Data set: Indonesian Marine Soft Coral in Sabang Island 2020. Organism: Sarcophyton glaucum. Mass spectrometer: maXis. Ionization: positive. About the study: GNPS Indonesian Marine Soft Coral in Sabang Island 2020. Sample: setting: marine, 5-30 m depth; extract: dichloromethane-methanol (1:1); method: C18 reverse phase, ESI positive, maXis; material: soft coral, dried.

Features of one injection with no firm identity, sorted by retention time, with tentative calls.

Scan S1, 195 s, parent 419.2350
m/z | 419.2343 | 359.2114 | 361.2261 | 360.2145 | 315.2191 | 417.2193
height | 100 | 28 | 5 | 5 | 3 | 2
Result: Ranked ion formulas (unconfirmed): C26H31N2O3+ 0.15. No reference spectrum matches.

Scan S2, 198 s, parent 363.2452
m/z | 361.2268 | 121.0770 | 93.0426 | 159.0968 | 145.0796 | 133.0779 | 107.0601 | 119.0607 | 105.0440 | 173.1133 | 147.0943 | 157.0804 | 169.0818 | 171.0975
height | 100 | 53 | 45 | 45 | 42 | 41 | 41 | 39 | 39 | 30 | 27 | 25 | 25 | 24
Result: Low-mass fragments fit 119.0607 C7H7N2+, 107.0601 C6H7N2+. No formula scored well. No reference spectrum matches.

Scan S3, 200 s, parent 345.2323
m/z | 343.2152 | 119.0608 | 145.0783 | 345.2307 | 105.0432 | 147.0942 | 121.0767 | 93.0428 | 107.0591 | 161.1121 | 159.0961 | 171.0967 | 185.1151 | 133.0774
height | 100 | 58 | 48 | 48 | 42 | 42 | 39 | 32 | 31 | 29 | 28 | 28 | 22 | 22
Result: Low-mass fragments fit 119.0608 C7H7N2+. No formula scored well. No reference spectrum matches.

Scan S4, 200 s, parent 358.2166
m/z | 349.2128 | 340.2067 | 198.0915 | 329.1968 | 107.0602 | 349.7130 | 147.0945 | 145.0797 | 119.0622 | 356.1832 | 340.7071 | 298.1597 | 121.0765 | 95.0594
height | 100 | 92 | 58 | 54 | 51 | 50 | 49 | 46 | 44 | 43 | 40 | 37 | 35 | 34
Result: Low-mass fragments fit 107.0602 C6H7N2+. No formula scored well. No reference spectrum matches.

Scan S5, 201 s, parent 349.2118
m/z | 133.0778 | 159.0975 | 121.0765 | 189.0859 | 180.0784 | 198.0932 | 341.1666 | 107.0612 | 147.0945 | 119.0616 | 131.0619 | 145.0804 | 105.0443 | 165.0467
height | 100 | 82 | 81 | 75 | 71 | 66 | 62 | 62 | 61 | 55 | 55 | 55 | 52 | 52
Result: Low-mass fragments fit 105.0443 C6H5N2+. No formula scored well. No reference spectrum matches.

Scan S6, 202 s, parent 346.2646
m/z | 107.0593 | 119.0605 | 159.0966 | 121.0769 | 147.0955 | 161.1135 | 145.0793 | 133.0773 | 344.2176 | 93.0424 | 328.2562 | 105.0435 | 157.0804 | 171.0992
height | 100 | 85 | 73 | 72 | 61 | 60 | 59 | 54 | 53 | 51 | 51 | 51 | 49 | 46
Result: Low-mass fragments fit 119.0605 C7H7N2+. No formula scored well. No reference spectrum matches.

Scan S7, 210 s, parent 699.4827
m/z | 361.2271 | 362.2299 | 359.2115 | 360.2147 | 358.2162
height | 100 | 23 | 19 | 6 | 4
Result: Ranked ion formulas (unconfirmed): C34H73N2O8P2+ 0.11. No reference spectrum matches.

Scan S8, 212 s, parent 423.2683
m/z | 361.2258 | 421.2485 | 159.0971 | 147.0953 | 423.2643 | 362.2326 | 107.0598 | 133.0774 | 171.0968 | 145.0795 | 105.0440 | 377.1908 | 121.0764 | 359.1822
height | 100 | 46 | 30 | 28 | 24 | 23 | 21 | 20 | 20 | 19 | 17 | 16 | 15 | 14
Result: No formula scored well. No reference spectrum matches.

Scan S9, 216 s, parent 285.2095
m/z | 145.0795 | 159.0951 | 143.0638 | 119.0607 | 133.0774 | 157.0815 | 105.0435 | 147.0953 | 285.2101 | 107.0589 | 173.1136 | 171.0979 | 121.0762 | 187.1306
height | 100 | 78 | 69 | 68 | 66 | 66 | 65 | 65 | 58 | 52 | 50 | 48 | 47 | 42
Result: Low-mass fragments fit 119.0607 C7H7N2+. No formula scored well. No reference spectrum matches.

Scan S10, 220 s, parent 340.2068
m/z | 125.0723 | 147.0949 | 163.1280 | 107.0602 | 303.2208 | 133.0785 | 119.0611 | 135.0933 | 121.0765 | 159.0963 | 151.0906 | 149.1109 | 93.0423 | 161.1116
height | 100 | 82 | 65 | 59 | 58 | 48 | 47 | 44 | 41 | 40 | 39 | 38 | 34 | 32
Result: Low-mass fragments fit 107.0602 C6H7N2+. No formula scored well. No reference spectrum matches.

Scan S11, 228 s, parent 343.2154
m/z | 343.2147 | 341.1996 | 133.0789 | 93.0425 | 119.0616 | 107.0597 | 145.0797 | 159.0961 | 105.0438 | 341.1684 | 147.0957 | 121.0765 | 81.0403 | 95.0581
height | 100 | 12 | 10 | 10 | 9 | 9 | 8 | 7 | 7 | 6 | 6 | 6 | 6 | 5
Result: No formula scored well. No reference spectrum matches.

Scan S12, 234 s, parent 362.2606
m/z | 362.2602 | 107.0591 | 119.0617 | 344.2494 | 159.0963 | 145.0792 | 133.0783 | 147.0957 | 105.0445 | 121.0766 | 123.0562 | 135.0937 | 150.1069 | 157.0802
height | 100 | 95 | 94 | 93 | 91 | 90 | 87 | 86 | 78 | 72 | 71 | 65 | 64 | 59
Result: Losses from the precursor: H2O to 344.2494. Low-mass fragments fit 105.0445 C6H5N2+. No formula scored well. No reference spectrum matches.

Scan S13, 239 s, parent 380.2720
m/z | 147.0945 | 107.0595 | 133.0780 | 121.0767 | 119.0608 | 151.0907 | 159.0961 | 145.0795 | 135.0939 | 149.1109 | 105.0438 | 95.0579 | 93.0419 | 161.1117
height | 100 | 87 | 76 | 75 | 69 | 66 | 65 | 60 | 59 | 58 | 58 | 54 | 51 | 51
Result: Low-mass fragments fit 119.0608 C7H7N2+. No formula scored well. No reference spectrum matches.

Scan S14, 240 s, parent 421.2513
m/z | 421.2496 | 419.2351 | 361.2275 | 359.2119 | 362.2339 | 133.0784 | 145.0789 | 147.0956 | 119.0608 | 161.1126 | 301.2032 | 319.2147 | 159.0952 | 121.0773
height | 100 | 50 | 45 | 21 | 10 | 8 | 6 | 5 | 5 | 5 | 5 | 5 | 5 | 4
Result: Low-mass fragments fit 119.0608 C7H7N2+. No formula scored well. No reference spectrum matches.

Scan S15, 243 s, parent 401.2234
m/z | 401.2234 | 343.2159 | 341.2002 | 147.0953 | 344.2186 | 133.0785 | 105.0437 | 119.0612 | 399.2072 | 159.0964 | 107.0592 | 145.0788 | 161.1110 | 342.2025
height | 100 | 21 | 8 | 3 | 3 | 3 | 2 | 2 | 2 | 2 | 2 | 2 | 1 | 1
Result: Ranked ion formulas (unconfirmed): C26H29N2O2+ 0.66. If right, neutral C26H28N2O2, [M+H]+. If C26H29N2O2+: fragments: 343.2159 C24H27N2+, 341.2002 C24H25N2+, 119.0612 C7H7N2+. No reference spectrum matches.

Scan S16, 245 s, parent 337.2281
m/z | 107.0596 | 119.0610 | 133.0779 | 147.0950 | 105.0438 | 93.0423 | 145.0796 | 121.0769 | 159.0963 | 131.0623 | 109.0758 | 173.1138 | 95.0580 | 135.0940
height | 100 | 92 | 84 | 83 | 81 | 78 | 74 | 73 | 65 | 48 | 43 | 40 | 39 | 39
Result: Low-mass fragments fit 109.0758 C6H9N2+. No formula scored well. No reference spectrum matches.

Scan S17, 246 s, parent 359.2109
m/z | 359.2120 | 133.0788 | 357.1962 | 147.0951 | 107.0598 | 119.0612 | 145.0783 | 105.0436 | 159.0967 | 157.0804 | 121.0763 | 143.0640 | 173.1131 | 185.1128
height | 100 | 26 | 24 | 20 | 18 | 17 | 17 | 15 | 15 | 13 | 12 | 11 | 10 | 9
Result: Low-mass fragments fit 107.0598 C6H7N2+. No formula scored well. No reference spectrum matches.

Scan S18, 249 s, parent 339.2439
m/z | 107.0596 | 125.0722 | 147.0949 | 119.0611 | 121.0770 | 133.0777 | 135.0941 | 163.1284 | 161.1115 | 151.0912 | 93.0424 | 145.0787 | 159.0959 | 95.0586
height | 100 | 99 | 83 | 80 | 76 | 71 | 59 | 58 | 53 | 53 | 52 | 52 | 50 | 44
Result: No formula scored well. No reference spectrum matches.

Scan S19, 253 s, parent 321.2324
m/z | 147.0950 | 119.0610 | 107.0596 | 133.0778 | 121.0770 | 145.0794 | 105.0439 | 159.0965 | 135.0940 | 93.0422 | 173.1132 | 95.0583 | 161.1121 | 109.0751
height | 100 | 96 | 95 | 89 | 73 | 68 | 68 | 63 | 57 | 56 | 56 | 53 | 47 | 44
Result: No formula scored well. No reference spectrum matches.

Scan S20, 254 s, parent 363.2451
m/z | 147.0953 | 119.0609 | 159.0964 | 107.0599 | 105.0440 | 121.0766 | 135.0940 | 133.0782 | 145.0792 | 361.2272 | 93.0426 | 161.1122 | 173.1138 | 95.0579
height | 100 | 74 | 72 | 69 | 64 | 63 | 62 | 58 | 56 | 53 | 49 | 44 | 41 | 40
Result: Low-mass fragments fit 119.0609 C7H7N2+, 107.0599 C6H7N2+. No formula scored well. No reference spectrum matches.

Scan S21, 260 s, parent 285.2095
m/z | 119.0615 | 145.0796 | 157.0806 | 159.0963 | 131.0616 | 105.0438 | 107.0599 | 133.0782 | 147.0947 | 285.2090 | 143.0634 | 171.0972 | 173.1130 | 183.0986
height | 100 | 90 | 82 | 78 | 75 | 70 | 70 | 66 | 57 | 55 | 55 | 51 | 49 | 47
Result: No formula scored well. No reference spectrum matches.

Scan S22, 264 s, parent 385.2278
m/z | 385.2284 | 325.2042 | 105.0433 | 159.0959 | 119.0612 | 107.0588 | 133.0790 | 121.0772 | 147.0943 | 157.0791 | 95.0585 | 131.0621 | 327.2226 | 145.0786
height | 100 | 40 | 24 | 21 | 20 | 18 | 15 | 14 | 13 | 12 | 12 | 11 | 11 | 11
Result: No formula scored well. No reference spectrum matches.

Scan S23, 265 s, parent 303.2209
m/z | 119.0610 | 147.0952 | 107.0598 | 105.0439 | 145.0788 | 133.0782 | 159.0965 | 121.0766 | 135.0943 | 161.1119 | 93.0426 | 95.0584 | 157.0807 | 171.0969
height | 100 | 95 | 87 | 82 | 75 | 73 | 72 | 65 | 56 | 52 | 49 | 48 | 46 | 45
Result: No formula scored well. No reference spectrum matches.

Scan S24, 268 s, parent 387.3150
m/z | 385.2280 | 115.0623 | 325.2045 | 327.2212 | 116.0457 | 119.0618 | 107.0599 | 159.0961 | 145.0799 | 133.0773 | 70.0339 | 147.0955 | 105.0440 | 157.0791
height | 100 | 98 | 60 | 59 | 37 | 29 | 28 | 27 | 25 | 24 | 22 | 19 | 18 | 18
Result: Low-mass fragments fit 107.0599 C6H7N2+. No formula scored well. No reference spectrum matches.

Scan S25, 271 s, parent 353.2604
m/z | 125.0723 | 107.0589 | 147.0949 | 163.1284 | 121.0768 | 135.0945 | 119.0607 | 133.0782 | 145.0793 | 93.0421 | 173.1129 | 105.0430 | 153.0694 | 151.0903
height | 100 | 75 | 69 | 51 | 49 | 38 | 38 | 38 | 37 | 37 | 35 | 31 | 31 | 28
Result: Low-mass fragments fit 119.0607 C7H7N2+. No formula scored well. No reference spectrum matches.

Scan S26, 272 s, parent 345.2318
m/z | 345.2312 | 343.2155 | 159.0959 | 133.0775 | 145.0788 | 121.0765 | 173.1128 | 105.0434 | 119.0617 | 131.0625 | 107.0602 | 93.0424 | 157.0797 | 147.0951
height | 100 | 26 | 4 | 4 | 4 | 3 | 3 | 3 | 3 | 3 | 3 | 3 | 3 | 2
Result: Low-mass fragments fit 107.0602 C6H7N2+. No formula scored well. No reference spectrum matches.

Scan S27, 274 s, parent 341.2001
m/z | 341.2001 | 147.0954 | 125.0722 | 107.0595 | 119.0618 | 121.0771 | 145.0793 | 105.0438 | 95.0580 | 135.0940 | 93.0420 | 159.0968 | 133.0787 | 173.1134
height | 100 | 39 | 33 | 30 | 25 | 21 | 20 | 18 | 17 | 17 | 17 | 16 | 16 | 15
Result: No formula scored well. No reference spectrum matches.

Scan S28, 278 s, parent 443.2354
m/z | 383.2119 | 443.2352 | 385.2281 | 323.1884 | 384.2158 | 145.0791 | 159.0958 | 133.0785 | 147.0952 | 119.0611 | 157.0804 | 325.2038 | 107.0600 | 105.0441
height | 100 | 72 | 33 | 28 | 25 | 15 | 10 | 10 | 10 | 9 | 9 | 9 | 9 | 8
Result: Low-mass fragments fit 107.0600 C6H7N2+, 105.0441 C6H5N2+. No formula scored well. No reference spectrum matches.

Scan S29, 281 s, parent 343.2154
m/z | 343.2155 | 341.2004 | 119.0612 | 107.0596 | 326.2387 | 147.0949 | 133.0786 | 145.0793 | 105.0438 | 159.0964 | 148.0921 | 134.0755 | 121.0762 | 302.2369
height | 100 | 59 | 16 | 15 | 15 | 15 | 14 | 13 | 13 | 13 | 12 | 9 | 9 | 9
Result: No formula scored well. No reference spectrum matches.
